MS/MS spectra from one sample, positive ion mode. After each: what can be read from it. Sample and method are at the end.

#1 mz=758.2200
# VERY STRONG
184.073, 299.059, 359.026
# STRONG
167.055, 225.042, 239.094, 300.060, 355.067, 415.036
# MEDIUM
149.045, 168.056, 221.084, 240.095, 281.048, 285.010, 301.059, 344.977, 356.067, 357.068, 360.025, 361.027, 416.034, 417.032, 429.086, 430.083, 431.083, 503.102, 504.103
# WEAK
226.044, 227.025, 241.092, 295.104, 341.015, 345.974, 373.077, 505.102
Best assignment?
Likely siloxane background ion. It comes off at 666 s.

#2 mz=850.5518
# VERY STRONG
146.982 [C2H5NaO4P+], 599.499, 723.492, 782.566
# STRONG
577.516, 600.504, 724.495, 783.570
# MEDIUM
158.965, 164.991 [C2H7NaO5P+], 226.953, 467.245, 510.279, 578.518, 780.522, 780.558, 782.448, 784.587
# WEAK
135.005, 146.940, 511.260, 577.441, 597.476, 598.439, 598.484, 646.191, 721.458, 722.367, 723.342, 724.321, 725.481, 780.453, 781.511, 781.548, 782.378, 785.579
Identity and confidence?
Tentative composition C45H82NNaO10P+. Another ion of the same compound would help confirm this. It comes off at 724 s.

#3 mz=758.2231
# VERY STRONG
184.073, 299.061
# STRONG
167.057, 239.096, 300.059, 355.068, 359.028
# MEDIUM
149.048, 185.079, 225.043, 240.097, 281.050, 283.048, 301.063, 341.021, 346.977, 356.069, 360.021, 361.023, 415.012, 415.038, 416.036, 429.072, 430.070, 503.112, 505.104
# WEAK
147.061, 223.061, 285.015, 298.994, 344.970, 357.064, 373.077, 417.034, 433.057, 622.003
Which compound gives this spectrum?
Likely siloxane background ion. It comes off at 758 s.

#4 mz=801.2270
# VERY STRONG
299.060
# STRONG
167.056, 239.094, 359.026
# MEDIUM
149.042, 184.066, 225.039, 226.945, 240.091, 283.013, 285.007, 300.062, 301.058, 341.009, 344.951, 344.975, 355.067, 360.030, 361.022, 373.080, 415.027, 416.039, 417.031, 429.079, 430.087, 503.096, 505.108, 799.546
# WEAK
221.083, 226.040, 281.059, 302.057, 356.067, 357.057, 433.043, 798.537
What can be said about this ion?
Likely siloxane background ion. It comes off at 666 s.

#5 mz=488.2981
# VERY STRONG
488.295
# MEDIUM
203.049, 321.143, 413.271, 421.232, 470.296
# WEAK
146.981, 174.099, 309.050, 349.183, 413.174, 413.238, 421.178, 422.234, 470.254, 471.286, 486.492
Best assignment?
Tentative composition C26H43NNaO6+. A better scan would help confirm this. It comes off at 712 s.

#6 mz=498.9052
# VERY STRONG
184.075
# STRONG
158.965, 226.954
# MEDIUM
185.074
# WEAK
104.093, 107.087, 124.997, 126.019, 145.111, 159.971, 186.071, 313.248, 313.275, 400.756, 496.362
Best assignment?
Likely inorganic or metal-containing ion. A better scan would help confirm this. It comes off at 740 s.

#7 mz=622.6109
# VERY STRONG
264.268 [C18H34N+]
# MEDIUM
250.253 [C17H32N+], 252.268 [C17H34N+], 265.269, 282.272, 283.283, 393.973, 510.284, 540.011
# WEAK
121.092, 186.964, 233.217, 238.257, 250.215, 251.256, 253.273, 264.211, 265.215, 291.911, 292.928, 311.281, 340.350, 351.958, 352.948, 413.962, 421.235, 422.237, 475.972, 477.978, 478.022, 511.271, 557.335, 558.010, 558.039, 604.583, 619.469
Which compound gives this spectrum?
Probably Cer 40:1;O2, C40H79NO3, as [M+H]+. It comes off at 695 s.

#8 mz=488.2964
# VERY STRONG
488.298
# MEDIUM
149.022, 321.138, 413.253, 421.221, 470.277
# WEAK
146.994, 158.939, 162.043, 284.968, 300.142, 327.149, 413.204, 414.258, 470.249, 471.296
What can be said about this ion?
Tentative composition C26H43NNaO6+. A better scan would help confirm this. It comes off at 679 s.

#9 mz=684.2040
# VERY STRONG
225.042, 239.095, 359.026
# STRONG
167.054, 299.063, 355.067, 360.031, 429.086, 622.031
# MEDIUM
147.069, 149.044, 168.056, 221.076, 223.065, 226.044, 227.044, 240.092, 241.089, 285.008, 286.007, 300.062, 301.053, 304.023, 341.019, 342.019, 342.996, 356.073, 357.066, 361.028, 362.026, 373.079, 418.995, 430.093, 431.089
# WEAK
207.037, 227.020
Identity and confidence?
Likely siloxane background ion. It comes off at 756 s.

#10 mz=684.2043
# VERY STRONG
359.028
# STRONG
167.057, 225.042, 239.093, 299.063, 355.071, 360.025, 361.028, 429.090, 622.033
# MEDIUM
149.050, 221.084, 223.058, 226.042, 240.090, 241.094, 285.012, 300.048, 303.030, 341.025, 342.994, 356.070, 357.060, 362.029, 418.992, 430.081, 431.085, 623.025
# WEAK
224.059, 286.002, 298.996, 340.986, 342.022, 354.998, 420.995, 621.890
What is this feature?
Likely siloxane background ion. It comes off at 788 s.

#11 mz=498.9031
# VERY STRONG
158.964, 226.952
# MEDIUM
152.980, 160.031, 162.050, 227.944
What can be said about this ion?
Likely inorganic or metal-containing ion. It comes off at 725 s.

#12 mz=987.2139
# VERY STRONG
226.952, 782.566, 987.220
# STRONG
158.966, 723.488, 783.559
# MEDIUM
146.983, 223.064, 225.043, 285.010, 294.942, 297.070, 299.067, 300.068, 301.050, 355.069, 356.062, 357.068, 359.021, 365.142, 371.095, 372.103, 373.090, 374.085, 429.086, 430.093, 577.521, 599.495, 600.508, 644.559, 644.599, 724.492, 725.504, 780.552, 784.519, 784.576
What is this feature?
Likely siloxane background ion. A better scan would help confirm this. It comes off at 695 s.

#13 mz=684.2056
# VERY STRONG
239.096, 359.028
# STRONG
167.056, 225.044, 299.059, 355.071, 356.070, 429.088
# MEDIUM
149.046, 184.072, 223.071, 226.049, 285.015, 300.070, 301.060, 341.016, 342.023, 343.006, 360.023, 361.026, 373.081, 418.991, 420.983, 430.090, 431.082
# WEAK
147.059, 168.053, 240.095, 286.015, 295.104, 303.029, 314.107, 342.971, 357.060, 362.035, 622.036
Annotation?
Likely siloxane background ion. It comes off at 745 s.

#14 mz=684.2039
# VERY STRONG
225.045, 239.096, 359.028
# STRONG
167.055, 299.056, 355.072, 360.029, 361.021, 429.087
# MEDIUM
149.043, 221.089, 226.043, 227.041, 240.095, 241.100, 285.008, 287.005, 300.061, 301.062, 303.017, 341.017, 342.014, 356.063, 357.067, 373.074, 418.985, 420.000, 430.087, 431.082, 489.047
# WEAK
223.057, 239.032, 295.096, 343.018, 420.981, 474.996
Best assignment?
Likely siloxane background ion. It comes off at 746 s.

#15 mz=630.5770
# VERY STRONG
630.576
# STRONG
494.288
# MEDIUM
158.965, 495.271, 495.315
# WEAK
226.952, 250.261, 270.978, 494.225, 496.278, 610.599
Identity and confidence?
Tentative composition C39H77NNaO3+. A better scan would help confirm this. It comes off at 664 s.

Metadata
Source given for the study: animalia
Acquired on: maXis
Preparation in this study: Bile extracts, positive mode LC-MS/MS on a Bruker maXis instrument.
Method: positive mode LC-MS/MS, maXis
Material: bile
Title: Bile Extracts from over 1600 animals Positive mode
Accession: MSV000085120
